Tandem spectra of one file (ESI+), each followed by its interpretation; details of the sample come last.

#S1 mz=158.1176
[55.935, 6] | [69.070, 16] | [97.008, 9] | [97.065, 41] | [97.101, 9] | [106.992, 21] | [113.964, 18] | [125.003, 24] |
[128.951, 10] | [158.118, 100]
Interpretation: The ion is C8H16NO2+. Observed at 2.1 min.

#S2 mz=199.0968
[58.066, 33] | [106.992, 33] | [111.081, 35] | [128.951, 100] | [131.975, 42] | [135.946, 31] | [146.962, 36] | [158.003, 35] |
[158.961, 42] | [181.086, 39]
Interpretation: Losses from the precursor: H2O to 181.086. By mass alone: 111.081 C7H11O+, 58.066 C3H8N+. Observed at 2.0 min.

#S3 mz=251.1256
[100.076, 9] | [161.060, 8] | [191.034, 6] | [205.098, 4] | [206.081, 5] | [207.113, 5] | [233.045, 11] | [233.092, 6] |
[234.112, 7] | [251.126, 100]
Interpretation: The ion is C12H20NaO4+. Another ion of the same compound would help confirm this. Observed at 2.3 min.

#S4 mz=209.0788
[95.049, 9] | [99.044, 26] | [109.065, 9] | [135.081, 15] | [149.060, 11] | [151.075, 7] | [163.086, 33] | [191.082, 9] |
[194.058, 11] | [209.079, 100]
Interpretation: By mass alone: 109.065 C7H9O+, 99.044 C5H7O2+, 95.049 C6H7O+. Observed at 2.2 min.

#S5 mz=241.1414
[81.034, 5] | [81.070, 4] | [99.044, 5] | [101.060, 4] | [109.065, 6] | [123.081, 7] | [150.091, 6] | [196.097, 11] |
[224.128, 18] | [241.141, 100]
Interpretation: The ion is C11H22NaO4+. Another ion of the same compound would help confirm this. Observed at 2.3 min.

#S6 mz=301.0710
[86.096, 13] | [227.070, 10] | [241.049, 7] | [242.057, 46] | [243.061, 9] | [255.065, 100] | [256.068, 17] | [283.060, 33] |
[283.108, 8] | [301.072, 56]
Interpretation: Losses from the precursor: H2O to 283.060, CH2O2 to 255.065. By mass alone: 86.096 C5H12N+. Observed at 2.3 min.

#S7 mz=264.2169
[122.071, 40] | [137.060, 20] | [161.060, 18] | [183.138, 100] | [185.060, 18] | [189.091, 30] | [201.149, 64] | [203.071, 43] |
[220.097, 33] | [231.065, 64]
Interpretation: C13H30NO4+; most likely C13H29NO4 as [M+H]+. No structure assigned. Observed at 2.3 min.

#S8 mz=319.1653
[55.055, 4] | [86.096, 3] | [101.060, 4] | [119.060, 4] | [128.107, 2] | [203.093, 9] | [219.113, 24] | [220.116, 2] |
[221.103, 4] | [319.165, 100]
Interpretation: C17H23N2O4+; most likely C17H22N2O4 as [M+H]+. No structure assigned. A better scan would help confirm this. Estimated probability 0.73. Observed at 2.2 min.
Assigned peaks: 55.055: C4H7+; 86.096: C5H12N+; 101.060: C5H9O2+; 119.060: C7H7N2+; 128.107: C7H14NO+; 219.113: C12H15N2O2+; 319.165: C17H23N2O4+ (precursor)

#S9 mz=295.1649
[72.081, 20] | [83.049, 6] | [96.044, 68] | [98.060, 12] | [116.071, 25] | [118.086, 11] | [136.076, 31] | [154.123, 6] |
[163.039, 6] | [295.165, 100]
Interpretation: Likely H-Tyr-Leu-OH, CC(C)CC(NC(=O)C(N)Cc1ccc(O)cc1)C(=O)O or a close isomer (C15H22N2O4, [M+H]+). Likely class: Carboxylic acids and derivatives. Estimated probability 0.82. Observed at 2.0 min.
Candidates for C15H22N2O4 [M+H]+, with the chance of each: H-Tyr-Ile-OH, CCC(C)C(NC(=O)C(N)Cc1ccc(O)cc1)C(=O)O (0.11); H-Tyr-Leu-OH, CC(C)CC(NC(=O)C(N)Cc1ccc(O)cc1)C(=O)O (0.10); not listed (0.79)
Assigned peaks: 72.081: C4H10N+; 83.049: C5H7O+; 96.044: C5H6NO+; 98.060: C5H8NO+; 116.071: C5H10NO2+; 118.086: C5H12NO2+; 136.076: C8H10NO+; 154.123: C9H16NO+; 163.039: C9H7O3+; 295.165: C15H23N2O4+ (precursor)

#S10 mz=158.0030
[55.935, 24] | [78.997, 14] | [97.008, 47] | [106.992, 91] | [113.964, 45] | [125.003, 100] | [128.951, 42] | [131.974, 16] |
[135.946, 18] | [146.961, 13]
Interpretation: Probably not a sample metabolite as such: iron adduct ion, FeC5H10O2+. A better scan would help confirm this. Estimated probability 0.95. Observed at 2.3 min.

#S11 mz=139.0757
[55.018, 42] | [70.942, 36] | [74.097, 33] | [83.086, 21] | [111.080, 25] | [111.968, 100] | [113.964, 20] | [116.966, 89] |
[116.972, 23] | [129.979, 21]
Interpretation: The ion is C8H11O2+. Possibly formed in the source. Some main peaks are unassigned, so the spectrum may be mixed. Observed at 2.0 min.

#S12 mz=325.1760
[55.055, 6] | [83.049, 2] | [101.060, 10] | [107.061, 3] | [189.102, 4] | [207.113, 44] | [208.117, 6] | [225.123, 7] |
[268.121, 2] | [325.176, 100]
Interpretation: Best ion formula, uncertain: C16H25N2O5+. Another ion of the same compound would help confirm this. Estimated probability 0.60. Observed at 2.0 min.
Assigned peaks: 55.055: C4H7+; 83.049: C5H7O+; 101.060: C5H9O2+; 107.061: C6H7N2+; 189.102: C11H13N2O+; 207.113: C11H15N2O2+; 225.123: C11H17N2O3+; 325.176: C16H25N2O5+ (precursor)

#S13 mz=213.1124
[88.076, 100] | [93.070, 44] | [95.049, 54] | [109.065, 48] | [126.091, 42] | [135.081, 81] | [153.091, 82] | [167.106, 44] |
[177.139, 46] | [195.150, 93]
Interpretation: The ion is C11H17O4+. Estimated probability 0.97. Observed at 2.0 min.
Assigned peaks: 93.070: C7H9+; 95.049: C6H7O+; 109.065: C7H9O+; 135.081: C9H11O+; 153.091: C9H13O2+; 167.106: C10H15O2+

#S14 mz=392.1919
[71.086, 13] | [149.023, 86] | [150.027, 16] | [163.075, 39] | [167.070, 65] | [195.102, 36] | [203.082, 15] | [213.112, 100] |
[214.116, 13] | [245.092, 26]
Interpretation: [M+NH4]+ of C17H26O9; a weak lead is Dihydrosyringin, COc1cc(CCCO)cc(OC)c1OC1OC(CO)C(O)C(O)C1O or something close to it. Likely class: Organooxygen compounds. Estimated probability 0.59. Observed at 2.2 min.
Candidates for C17H26O9 [M+NH4]+, with the chance of each: Dihydrosyringin, COc1cc(CCCO)cc(OC)c1OC1OC(CO)C(O)C(O)C1O (0.59); not listed (0.41)
Assigned peaks: 71.086: C5H11+; 149.023: C8H5O3+; 163.075: C10H11O2+; 167.070: C9H11O3+; 195.102: C11H15O3+; 213.112: C11H17O4+

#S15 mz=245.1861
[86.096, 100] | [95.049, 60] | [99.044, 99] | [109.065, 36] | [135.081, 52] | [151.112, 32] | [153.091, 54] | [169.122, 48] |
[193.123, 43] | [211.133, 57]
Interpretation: [M+H]+ of C12H24N2O3; a weak lead is Leucylleucine, CC(C)CC(N)C(=O)NC(CC(C)C)C(=O)O or something close to it. Likely class: Carboxylic acids and derivatives. Estimated probability 0.62. Observed at 2.2 min.
Candidates for C12H24N2O3 [M+H]+, with the chance of each: H-Leu-Ile-OH, CCC(C)C(NC(=O)C(N)CC(C)C)C(=O)O (0.06); Leucylleucine, CC(C)CC(N)C(=O)NC(CC(C)C)C(=O)O (0.05); not listed (0.89)
Assigned peaks: 86.096: C5H12N+; 95.049: C6H7O+; 99.044: C5H7O2+; 109.065: C7H9O+; 135.081: C9H11O+; 151.112: C10H15O+; 153.091: C9H13O2+; 169.122: C10H17O2+

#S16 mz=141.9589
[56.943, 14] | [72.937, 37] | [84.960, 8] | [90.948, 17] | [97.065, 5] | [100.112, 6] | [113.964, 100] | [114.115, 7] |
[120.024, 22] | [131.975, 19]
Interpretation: Likely inorganic or metal-containing ion. Estimated probability 0.80. Observed at 2.2 min.

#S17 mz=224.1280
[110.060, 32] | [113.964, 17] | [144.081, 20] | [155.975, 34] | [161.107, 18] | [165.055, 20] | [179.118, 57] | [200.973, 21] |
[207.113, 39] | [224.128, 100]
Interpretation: Best ion formula, uncertain: C12H18NO3+. A better scan would help confirm this. Some main peaks are unassigned, so the spectrum may be mixed. Observed at 2.1 min.

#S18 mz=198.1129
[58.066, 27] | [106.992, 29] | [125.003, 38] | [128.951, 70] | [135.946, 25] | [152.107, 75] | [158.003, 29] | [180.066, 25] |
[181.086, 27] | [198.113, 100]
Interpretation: C10H16NO3+; most likely C10H15NO3 as [M+H]+. No structure assigned. Estimated probability 0.70. Observed at 2.0 min.
Assigned peaks: 58.066: C3H8N+; 152.107: C9H14NO+; 181.086: C10H13O3+; 198.113: C10H16NO3+ (precursor)

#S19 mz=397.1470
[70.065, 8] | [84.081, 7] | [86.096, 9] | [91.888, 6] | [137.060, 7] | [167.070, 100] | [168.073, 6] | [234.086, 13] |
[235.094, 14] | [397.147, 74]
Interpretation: [M+Na]+ of C17H26O9; a weak lead is Dihydrosyringin, COc1cc(CCCO)cc(OC)c1OC1OC(CO)C(O)C(O)C1O or something close to it. Estimated probability 0.52. Observed at 2.2 min.
Candidates for C17H26O9 [M+Na]+, with the chance of each: Dihydrosyringin, COc1cc(CCCO)cc(OC)c1OC1OC(CO)C(O)C(O)C1O (0.43); not listed (0.57)
Assigned peaks: 137.060: C8H9O2+; 167.070: C9H11O3+; 234.086: C11H15NaO4+•; 235.094: C11H16NaO4+; 397.147: C17H26NaO9+ (precursor)

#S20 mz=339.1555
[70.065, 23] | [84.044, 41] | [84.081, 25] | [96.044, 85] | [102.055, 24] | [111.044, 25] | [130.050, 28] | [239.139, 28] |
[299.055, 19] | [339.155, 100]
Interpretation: C16H23N2O6+; most likely C16H22N2O6 as [M+H]+. No structure assigned. A better scan would help confirm this. Estimated probability 0.70. Observed at 2.2 min.
Assigned peaks: 70.065: C4H8N+; 84.044: C4H6NO+; 84.081: C5H10N+; 96.044: C5H6NO+; 102.055: C4H8NO2+; 111.044: C6H7O2+; 130.050: C5H8NO3+; 239.139: C12H19N2O3+; 339.155: C16H23N2O6+ (precursor)

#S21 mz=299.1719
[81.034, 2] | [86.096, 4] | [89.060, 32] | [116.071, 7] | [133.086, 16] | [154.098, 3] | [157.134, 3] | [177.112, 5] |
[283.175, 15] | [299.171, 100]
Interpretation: By mass alone: 157.134 C8H17N2O+, 154.098 C7H12N3O+, 133.086 C6H13O3+, 116.071 C5H10NO2+, 89.060 C4H9O2+, 86.096 C5H12N+, 81.034 C5H5O+. Possible markers: 133.086 (polyethylene glycol unit), 89.060 (polyethylene glycol unit). Observed at 2.0 min.

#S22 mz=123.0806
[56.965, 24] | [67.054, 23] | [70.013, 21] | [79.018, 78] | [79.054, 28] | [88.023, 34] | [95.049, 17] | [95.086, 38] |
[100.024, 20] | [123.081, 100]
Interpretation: C8H11O+; most likely C8H10O as [M+H]+. No structure assigned. Estimated probability 0.86. Observed at 2.2 min.
Assigned peaks: 67.054: C5H7+; 79.018: C5H3O+; 79.054: C6H7+; 95.049: C6H7O+; 95.086: C7H11+; 123.081: C8H11O+ (precursor)

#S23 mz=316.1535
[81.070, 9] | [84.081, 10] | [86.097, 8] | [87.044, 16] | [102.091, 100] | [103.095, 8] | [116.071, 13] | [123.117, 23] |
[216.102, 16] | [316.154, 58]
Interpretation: Ranked ion formulas (unconfirmed): C18H22NO4+ 0.45. By mass alone: 123.117 C9H15+, 116.071 C5H10NO2+, 102.091 C5H12NO+, 87.044 C4H7O2+, 86.097 C5H12N+, 84.081 C5H10N+, 81.070 C6H9+. Observed at 2.1 min.

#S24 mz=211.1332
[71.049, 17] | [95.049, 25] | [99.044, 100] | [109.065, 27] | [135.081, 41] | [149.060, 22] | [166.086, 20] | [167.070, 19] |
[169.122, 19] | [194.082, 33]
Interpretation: C12H19O3+; most likely C12H18O3 as [M+H]+. No structure assigned. Estimated probability 0.85. Observed at 2.2 min.
Assigned peaks: 71.049: C4H7O+; 95.049: C6H7O+; 99.044: C5H7O2+; 109.065: C7H9O+; 135.081: C9H11O+; 149.060: C9H9O2+; 167.070: C9H11O3+; 169.122: C10H17O2+

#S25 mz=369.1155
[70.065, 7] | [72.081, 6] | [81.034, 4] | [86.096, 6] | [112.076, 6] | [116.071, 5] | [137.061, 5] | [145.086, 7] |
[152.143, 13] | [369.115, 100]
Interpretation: By mass alone: 152.143 C10H18N+, 145.086 C7H13O3+, 137.061 C8H9O2+, 116.071 C5H10NO2+, 112.076 C6H10NO+, 86.096 C5H12N+, 81.034 C5H5O+, 72.081 C4H10N+, 70.065 C4H8N+. Possible markers: 86.096 (leucine or isoleucine immonium), 70.065 (proline immonium). Observed at 2.1 min.

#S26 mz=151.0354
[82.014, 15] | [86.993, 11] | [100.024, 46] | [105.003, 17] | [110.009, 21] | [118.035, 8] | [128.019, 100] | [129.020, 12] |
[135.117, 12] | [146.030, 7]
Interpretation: Probably not a sample metabolite as such: magnesium adduct ion, MgC5H7N2O2+. Estimated probability 0.79. Observed at 2.4 min.

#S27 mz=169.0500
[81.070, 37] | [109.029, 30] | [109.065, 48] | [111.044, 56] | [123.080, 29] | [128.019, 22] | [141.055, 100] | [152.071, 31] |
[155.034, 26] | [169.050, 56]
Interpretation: C8H9O4+; most likely C8H8O4 as [M+H]+. No structure assigned. A better scan would help confirm this. Estimated probability 0.89. Observed at 2.1 min.
Candidates for C8H8O4 [M+H]+, with the chance of each: 2,6-Dimethoxyquinone, COC1=CC(=O)C=C(OC)C1=O (0.22); 2,5-Dimethoxy-1,4-benzoquinone, COC1=CC(=O)C(OC)=CC1=O (0.17); 2,3-Dimethoxy-1,4-benzoquinone, COC1=C(OC)C(=O)C=CC1=O (0.06); 4,5-dimethoxycyclohexa-3,5-diene-1,2-dione, COC1=CC(=O)C(=O)C=C1OC (0.03); 3,5-dimethoxycyclohexa-3,5-diene-1,2-dione, COC1=CC(=O)C(=O)C(OC)=C1 (0.03); not listed (0.49)
Assigned peaks: 81.070: C6H9+; 109.029: C6H5O2+; 111.044: C6H7O2+; 141.055: C7H9O3+; 155.034: C7H7O4+; 169.050: C8H9O4+ (precursor)

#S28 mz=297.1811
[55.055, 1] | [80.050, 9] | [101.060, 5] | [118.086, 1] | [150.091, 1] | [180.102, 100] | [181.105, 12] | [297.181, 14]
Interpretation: Best ion formula, uncertain: C15H25N2O4+. Another ion of the same compound would help confirm this. Estimated probability 0.70. Observed at 2.3 min.
Assigned peaks: 80.050: C5H6N+; 101.060: C5H9O2+; 180.102: C10H14NO2+; 297.181: C15H25N2O4+ (precursor)

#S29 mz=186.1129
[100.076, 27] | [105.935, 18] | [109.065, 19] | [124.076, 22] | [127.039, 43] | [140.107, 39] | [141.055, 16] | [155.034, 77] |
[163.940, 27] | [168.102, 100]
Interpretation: Best ion formula, uncertain: C9H16NO3+. Estimated probability 0.78. Observed at 2.0 min.
Assigned peaks: 100.076: C5H10NO+; 109.065: C7H9O+; 124.076: C7H10NO+; 127.039: C6H7O3+; 140.107: C8H14NO+; 141.055: C7H9O3+; 168.102: C9H14NO2+

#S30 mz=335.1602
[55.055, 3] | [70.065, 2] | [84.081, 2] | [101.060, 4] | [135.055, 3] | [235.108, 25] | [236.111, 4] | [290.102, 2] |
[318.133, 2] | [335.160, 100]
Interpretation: The ion is C17H23N2O5+. A better scan would help confirm this. Estimated probability 0.92. Observed at 2.3 min.
Assigned peaks: 55.055: C4H7+; 70.065: C4H8N+; 84.081: C5H10N+; 101.060: C5H9O2+; 135.055: C7H7N2O+; 235.108: C12H15N2O3+; 290.102: C15H16NO5+; 318.133: C17H20NO5+; 335.160: C17H23N2O5+ (precursor)

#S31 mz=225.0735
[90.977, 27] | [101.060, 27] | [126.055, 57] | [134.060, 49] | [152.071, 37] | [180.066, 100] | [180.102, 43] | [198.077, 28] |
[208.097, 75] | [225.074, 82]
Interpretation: Best ion formula, uncertain: C9H14NaO5+. Another ion of the same compound would help confirm this. Some main peaks are unassigned, so the spectrum may be mixed. Observed at 2.0 min.

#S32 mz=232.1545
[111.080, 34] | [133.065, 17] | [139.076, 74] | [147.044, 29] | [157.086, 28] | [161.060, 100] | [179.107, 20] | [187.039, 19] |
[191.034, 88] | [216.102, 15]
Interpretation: Best ion formula, uncertain: C11H22NO4+. Observed at 2.2 min.

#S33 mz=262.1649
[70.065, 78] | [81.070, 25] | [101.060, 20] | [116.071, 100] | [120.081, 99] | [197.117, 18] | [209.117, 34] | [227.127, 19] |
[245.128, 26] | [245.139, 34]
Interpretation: Best ion formula, uncertain: C12H24NO5+. Estimated probability 0.59. Observed at 2.3 min.
Assigned peaks: 70.065: C4H8N+; 81.070: C6H9+; 101.060: C5H9O2+; 116.071: C5H10NO2+; 120.081: C8H10N+; 197.117: C11H17O3+; 209.117: C12H17O3+; 227.127: C12H19O4+; 245.139: C12H21O5+

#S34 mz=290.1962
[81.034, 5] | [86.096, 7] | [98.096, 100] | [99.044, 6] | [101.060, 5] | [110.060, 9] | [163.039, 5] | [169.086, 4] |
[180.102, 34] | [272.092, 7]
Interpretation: Best ion formula, uncertain: C14H28NO5+. A better scan would help confirm this. Estimated probability 0.85. Observed at 2.3 min.
Assigned peaks: 81.034: C5H5O+; 86.096: C5H12N+; 98.096: C6H12N+; 99.044: C5H7O2+; 101.060: C5H9O2+; 110.060: C6H8NO+

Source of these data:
Source: Homo sapiens
Instrument: Q Exactive
Preparation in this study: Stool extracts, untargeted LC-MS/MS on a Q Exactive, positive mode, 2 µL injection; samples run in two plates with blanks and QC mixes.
This injection: method: positive mode, Q Exactive; clinical group: schizophrenia; material: stool
Project: Schizophrenia and aging study
Keywords: Metabolomics, Stool, LC/MS
MassIVE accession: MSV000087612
